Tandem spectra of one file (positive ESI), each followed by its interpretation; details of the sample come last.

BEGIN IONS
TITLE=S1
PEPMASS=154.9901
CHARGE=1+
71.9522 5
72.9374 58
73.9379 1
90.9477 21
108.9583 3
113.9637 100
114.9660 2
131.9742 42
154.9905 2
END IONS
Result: Likely inorganic or metal-containing ion. Eluted at 5.4 min.

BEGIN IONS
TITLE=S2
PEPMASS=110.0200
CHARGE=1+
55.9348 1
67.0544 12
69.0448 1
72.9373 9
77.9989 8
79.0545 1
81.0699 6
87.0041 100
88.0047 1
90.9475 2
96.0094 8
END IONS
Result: Likely magnesium adduct ion: MgC2H4N3O+. This scan alone may not settle the call. Eluted at 5.3 min.

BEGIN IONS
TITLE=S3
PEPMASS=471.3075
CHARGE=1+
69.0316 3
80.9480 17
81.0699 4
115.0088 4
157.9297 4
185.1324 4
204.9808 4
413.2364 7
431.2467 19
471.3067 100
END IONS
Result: Ion formula probably C27H44NaO5+. This scan alone may not settle the call. Eluted at 5.3 min.

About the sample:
Source: Rattus
Acquired on: Q Exactive
Preparation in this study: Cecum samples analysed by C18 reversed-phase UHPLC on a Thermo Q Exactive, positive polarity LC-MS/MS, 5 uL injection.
Material: cecum
Method: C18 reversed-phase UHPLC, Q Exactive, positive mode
Data set: SEED - Rat Cecum
